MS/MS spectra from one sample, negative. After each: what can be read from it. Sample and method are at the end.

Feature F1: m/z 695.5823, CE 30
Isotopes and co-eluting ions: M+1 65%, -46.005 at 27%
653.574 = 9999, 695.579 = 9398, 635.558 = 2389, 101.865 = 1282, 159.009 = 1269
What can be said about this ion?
Ion formula probably C42H79O7-. Estimated probability 0.88. Elutes at 984 s.
Annotated peaks: 653.574 C40H77O6-; 695.579 C42H79O7- precursor

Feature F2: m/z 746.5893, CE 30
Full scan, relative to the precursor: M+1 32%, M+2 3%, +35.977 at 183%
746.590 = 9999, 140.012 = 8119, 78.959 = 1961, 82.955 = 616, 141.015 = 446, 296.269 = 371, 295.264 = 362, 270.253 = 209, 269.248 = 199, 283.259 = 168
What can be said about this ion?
Probably PE-Cer 39:1;O3, C41H83N2O7P, as [M-H]-. The selected precursor is its M+1 isotope peak. Estimated probability 0.89. Elutes at 937 s.

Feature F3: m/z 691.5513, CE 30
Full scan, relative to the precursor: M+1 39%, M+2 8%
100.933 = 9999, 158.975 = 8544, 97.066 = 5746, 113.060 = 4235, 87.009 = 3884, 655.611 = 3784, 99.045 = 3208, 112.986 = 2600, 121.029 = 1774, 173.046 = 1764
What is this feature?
Unknown. Elutes at 1023 s.

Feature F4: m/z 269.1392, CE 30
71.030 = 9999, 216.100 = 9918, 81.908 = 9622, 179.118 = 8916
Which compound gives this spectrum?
Ion formula probably C14H21O5-. A better scan would help confirm this. The spectrum may be mixed. Elutes at 954 s.

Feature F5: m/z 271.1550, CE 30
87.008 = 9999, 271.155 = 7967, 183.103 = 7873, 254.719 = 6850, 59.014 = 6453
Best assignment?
Ion formula probably C14H23O5-. Estimated probability 0.64. The spectrum may be mixed. Elutes at 1024 s.
Annotated peaks: 59.014 C2H3O2-; 87.008 C3H3O3-; 183.103 C10H15O3-; 271.155 C14H23O5- precursor

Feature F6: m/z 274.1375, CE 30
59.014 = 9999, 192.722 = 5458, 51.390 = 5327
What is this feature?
Ion formula C13H21O6-; adduct and structure open. The selected precursor is its M+1 isotope peak. Elutes at 1010 s.

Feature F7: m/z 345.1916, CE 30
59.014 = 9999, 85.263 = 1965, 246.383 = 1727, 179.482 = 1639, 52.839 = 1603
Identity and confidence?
Ion formula C17H29O7-; adduct and structure open. A better scan would help confirm this. Estimated probability 0.96. The spectrum may be mixed. Elutes at 918 s.
Annotated peaks: 59.014 C2H3O2-

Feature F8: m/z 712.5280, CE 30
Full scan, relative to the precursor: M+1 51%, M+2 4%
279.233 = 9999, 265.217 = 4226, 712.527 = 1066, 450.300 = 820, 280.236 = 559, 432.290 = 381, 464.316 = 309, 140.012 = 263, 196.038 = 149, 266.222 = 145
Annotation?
Ion formula probably C40H75NO7P-. Elutes at 874 s.
Annotated peaks: 265.217 C17H29O2-; 279.233 C18H31O2-; 450.300 C22H45NO6P-; 712.527 C40H75NO7P- precursor

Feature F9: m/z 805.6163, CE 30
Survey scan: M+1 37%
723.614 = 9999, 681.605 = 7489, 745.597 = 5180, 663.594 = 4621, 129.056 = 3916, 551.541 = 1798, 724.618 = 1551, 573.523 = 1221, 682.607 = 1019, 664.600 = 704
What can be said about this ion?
Neutral losses: C2H4O2 to 745.597. Elutes at 1036 s.

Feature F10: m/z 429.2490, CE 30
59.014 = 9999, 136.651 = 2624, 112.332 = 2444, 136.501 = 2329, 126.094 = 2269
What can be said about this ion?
Ion formula probably C22H37O8-. A better scan would help confirm this. Estimated probability 0.89. The spectrum may be mixed. Elutes at 928 s.
Annotated peaks: 59.014 C2H3O2-

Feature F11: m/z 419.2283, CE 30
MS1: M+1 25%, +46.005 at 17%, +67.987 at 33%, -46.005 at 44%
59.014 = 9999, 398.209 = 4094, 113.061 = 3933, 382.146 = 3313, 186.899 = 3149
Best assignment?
Ion formula C20H35O9-; adduct and structure open. A better scan would help confirm this. Estimated probability 0.92. Elutes at 954 s.
Annotated peaks: 59.014 C2H3O2-; 113.061 C6H9O2-

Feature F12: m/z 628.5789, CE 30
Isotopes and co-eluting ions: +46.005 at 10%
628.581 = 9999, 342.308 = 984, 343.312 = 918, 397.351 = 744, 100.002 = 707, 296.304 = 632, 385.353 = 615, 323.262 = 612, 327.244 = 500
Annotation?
Ion formula probably C38H76NO5-. The selected precursor is its M+2 isotope peak. Elutes at 958 s.

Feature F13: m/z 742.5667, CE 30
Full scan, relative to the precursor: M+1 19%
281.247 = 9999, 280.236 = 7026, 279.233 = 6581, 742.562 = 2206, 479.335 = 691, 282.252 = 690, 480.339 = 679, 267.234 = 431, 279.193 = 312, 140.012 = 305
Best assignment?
Ion formula probably C42H79NO7P-. The selected precursor is its M+2 isotope peak. Elutes at 912 s.

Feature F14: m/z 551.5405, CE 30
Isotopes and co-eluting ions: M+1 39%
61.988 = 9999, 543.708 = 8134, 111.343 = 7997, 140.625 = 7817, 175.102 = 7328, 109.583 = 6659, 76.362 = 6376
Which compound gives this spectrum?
Ion formula probably C36H71O3-. Some main peaks are unassigned, so the spectrum may be mixed. Elutes at 1015 s.

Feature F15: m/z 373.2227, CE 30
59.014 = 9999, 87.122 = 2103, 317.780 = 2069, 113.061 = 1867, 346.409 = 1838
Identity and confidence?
Ion formula probably C19H33O7-. Estimated probability 0.73. The spectrum may be mixed. Elutes at 864 s.
Annotated peaks: 59.014 C2H3O2-; 113.061 C6H9O2-

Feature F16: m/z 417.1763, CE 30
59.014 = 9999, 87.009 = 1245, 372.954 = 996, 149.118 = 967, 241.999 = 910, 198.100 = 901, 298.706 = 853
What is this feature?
Ion formula probably C19H29O10-. Estimated probability 0.65. The spectrum may be mixed. Elutes at 926 s.
Annotated peaks: 59.014 C2H3O2-; 87.009 C3H3O3-; 149.118 C7H17O3-

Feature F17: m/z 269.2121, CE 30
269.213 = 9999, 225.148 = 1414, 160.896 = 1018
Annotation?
Ion formula probably C16H29O3-. This ion alone may not settle the call. The spectrum may be mixed. Elutes at 838 s.

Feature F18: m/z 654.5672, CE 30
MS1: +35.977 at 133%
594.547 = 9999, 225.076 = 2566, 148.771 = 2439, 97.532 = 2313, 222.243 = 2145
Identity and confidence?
Ion formula C39H76NO6-; adduct and structure open. Estimated probability 0.97. Elutes at 968 s.
Annotated peaks: 225.076 C11H13O5-; 594.547 C37H72NO4-

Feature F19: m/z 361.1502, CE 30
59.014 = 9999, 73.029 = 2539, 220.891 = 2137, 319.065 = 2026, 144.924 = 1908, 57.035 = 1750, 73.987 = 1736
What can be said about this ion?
Ion formula probably C16H25O9-. Estimated probability 0.69. The spectrum may be mixed. Elutes at 907 s.
Annotated peaks: 57.035 C3H5O-; 59.014 C2H3O2-; 73.029 C3H5O2-

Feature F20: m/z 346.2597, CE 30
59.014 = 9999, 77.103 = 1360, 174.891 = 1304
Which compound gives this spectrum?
Ion formula C18H36NO5-; adduct and structure open. Estimated probability 0.97. Elutes at 1000 s.
Annotated peaks: 59.014 C2H3O2-

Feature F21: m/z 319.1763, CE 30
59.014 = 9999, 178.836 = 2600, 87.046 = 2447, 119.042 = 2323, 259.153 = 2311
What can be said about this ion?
Ion formula probably C15H27O7-. This ion alone may not settle the call. Estimated probability 0.79. The spectrum may be mixed. Elutes at 1000 s.
Annotated peaks: 59.014 C2H3O2-; 87.046 C4H7O2-

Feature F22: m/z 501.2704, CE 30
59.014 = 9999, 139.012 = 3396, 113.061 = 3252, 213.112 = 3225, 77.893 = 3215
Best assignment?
Ion formula probably C25H41O10-. This ion alone may not settle the call. Estimated probability 0.60. The spectrum may be mixed. Elutes at 848 s.
Annotated peaks: 59.014 C2H3O2-; 113.061 C6H9O2-; 213.112 C11H17O4-

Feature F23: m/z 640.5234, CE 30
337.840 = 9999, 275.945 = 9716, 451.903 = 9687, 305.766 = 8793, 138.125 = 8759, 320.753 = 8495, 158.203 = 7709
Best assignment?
Likely inorganic or metal-containing ion. Estimated probability 0.65. Elutes at 972 s.

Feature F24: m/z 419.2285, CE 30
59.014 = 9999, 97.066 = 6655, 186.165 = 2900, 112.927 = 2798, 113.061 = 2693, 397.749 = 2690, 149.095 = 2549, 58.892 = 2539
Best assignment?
Ion formula C20H35O9-; adduct and structure open. A better scan would help confirm this. Estimated probability 0.92. The spectrum may be mixed. Elutes at 888 s.
Annotated peaks: 59.014 C2H3O2-; 97.066 C6H9O-; 113.061 C6H9O2-

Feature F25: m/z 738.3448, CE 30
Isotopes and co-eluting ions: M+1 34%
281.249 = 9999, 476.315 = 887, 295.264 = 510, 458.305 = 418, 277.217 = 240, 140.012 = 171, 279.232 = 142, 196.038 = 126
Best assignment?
Ranked ion formulas (unconfirmed): C35H52N3O14- 0.15. Elutes at 947 s.

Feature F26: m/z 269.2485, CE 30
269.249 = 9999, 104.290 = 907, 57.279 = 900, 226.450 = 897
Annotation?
Ion formula probably C17H33O2-. A better scan would help confirm this. The spectrum may be mixed. Elutes at 839 s.

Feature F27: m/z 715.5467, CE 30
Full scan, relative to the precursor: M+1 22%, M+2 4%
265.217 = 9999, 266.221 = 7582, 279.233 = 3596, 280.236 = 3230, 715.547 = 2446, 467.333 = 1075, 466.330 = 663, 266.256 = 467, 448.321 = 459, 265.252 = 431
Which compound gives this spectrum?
A weak lead: PC O-32:2, C40H78NO7P, [M-H]-. The selected precursor is its M+1 isotope peak. Estimated probability 0.70. Elutes at 897 s.

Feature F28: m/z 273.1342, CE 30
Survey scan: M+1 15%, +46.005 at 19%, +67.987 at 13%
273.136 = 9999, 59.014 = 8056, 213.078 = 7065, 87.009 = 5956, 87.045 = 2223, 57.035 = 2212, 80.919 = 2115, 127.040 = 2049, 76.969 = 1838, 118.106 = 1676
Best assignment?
Unassigned. Elutes at 990 s.

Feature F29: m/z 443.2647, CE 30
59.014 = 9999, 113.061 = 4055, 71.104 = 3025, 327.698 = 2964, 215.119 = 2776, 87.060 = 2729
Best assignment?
Ion formula probably C23H39O8-. This ion alone may not settle the call. Estimated probability 0.83. The spectrum may be mixed. Elutes at 931 s.
Annotated peaks: 59.014 C2H3O2-; 113.061 C6H9O2-

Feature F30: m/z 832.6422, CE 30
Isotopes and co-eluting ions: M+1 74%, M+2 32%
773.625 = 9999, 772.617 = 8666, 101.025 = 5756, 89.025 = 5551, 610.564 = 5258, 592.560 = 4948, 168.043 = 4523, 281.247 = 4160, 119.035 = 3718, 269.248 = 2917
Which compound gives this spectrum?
Ion formula probably C46H88NO11-. The selected precursor is its M+2 isotope peak. Elutes at 917 s.

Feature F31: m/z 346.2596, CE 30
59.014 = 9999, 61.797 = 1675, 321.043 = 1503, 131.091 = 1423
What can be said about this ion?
Ion formula C18H36NO5-; adduct and structure open. Estimated probability 0.92. The spectrum may be mixed. Elutes at 901 s.
Annotated peaks: 59.014 C2H3O2-

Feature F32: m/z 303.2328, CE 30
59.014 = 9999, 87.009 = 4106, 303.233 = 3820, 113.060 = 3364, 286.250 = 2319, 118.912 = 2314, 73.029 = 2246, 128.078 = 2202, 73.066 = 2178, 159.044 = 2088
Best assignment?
Ion formula probably C20H31O2-. May be an in-source fragment. Estimated probability 0.82. The spectrum may be mixed. Elutes at 872 s.
Annotated peaks: 59.014 C2H3O2-; 73.029 C3H5O2-; 73.066 C4H9O-; 113.060 C6H9O2-; 303.233 C20H31O2- precursor

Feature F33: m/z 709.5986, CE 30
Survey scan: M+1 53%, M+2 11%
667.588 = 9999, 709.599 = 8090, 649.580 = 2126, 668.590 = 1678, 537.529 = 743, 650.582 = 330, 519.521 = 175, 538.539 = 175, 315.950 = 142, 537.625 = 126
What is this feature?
Ion formula probably C43H81O7-. Elutes at 999 s.
Annotated peaks: 667.588 C41H79O6-; 709.599 C43H81O7- precursor

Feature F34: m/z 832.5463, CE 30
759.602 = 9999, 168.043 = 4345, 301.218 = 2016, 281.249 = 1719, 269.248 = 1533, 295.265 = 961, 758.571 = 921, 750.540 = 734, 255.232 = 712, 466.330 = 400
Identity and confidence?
Ion formula probably C45H80NNaO9P-. This ion alone may not settle the call. Some main peaks are unassigned, so the spectrum may be mixed. The spectrum may be mixed. Elutes at 856 s.

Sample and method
Instrument: Thermo Orbitrap ID-X Tribrid
Study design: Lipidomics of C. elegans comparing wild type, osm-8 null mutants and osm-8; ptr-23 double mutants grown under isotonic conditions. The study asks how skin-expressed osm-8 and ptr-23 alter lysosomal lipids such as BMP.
This injection: method: negative mode lipidomics, C18; run type: pooled QC; material: Worms; chromatography: Reversed phase; Thermo Accucore Vanquish C18+ UHPLC (100 x 2.1mm, 1.5um)
Data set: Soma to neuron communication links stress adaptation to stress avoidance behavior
